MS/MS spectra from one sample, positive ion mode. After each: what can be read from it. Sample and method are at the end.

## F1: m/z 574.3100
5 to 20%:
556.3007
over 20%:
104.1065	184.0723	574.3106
Likely formula C28H48NO9P ([M+H]+, ion C28H49NO9P+). Confidence 0.89. It comes off at 5.8 min.
Assigned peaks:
  m/z 104.1065 C5H14NO+
  m/z 184.0723 C5H15NO4P+
  m/z 556.3007 C28H47NO8P+
  m/z 574.3106 C28H49NO9P+ (precursor)

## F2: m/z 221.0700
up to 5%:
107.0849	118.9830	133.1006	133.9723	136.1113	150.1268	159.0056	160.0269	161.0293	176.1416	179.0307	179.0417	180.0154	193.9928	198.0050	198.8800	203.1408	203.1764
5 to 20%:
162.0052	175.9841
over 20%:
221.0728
Low-mass fragments fit 107.0849 C8H11+. It comes off at 1.3 min.

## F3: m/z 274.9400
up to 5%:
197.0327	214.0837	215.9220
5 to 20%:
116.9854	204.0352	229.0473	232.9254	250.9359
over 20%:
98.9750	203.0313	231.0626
Reads as inorganic or metal-containing ion. Confidence 0.80. It comes off at 3.6 min.

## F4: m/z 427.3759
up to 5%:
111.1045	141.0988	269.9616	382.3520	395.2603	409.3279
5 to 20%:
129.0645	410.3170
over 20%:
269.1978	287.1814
Composition C26H51O4+; not identified further. A better scan would help confirm this. Much of the strong signal is not assigned to this ion. It comes off at 4.6 min.

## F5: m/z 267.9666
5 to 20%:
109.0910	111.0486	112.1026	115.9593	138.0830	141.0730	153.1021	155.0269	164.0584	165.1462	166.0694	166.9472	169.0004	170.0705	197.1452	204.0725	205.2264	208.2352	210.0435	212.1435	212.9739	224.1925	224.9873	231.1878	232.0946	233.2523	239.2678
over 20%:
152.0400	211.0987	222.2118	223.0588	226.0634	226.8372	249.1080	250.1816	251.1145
Reads as inorganic or metal-containing ion. A better scan would help confirm this. Confidence 0.78. It comes off at 1.3 min.

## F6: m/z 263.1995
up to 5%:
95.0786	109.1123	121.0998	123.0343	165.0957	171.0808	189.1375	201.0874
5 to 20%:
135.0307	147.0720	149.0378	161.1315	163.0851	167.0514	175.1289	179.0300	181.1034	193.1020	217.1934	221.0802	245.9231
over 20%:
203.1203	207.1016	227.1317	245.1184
Composition C17H27O2+; not identified further. A better scan would help confirm this. Much of the strong signal is not assigned to this ion. It comes off at 5.0 min.

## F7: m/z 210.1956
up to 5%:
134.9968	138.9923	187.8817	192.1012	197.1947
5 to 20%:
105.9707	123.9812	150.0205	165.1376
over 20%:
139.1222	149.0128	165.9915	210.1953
Low-mass fragments fit 165.1376 C10H17N2+, 139.1222 C8H15N2+. It comes off at 2.2 min.

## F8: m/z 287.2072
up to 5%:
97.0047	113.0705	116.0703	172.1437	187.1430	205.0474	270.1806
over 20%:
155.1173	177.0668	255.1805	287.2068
Precursor loses CH4O to 255.1805. Low-mass fragments fit 155.1173 C8H15N2O+, 116.0703 C5H10NO2+, 113.0705 C5H9N2O+. It comes off at 3.8 min.

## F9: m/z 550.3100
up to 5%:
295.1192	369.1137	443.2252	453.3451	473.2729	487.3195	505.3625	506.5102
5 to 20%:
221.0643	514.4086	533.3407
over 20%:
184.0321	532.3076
Ion formula probably C26H49NO9P+. A better scan would help confirm this. It comes off at 5.4 min.

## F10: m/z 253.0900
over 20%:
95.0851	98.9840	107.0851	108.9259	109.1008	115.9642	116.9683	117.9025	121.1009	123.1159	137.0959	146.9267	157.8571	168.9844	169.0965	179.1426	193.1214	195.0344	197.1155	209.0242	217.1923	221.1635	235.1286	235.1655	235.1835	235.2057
Low-mass fragments fit 137.0959 C9H13O+, 123.1159 C9H15+, 121.1009 C9H13+, 109.1008 C8H13+, 107.0851 C8H11+, 95.0851 C7H11+. It comes off at 5.5 min.

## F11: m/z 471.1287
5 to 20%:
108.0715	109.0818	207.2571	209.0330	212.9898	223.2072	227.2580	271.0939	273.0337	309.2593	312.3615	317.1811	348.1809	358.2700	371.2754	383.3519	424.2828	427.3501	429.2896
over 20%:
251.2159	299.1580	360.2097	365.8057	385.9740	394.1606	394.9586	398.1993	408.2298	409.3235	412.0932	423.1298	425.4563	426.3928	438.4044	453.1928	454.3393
Ion formula probably C19H30NaO8P2+. Another ion of the same compound would help confirm this. It comes off at 5.1 min.

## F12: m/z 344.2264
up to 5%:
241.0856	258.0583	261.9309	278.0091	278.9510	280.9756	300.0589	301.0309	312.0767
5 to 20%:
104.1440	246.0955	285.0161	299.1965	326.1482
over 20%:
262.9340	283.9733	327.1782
Composition C14H34NO8+; not identified further. A better scan would help confirm this. Much of the strong signal is not assigned to this ion. It comes off at 3.4 min.

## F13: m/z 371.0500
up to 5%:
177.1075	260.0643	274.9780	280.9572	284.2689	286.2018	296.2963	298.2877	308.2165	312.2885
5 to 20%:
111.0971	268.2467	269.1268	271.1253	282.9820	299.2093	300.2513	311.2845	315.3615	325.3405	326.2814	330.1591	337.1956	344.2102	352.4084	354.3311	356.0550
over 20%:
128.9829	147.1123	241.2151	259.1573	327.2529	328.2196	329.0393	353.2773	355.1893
Reads as metal adduct ion. A better scan would help confirm this. Confidence 0.56. It comes off at 0.2 min.

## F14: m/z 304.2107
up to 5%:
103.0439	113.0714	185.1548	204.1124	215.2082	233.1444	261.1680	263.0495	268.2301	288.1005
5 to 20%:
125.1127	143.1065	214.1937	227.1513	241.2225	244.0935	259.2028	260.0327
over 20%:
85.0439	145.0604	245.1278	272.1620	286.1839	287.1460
Composition C15H30NO5+; not identified further. A better scan would help confirm this. It comes off at 3.8 min.

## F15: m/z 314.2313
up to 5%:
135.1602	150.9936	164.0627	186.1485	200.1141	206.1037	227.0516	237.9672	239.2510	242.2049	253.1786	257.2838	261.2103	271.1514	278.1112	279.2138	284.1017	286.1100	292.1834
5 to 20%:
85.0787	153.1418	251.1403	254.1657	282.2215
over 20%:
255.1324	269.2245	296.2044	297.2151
Composition C17H32NO4+; not identified further. A better scan would help confirm this. Much of the strong signal is not assigned to this ion. It comes off at 4.7 min.

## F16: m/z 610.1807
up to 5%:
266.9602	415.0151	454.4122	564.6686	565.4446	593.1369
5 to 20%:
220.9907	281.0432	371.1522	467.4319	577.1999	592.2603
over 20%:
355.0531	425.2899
Reads as siloxane background ion. A better scan would help confirm this. Confidence 0.93. It comes off at 0.2 min.

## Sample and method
Species: Mus musculus
Acquired on: LTQ Orbitrap Velos
Time: 1 days
Material: lung
Method: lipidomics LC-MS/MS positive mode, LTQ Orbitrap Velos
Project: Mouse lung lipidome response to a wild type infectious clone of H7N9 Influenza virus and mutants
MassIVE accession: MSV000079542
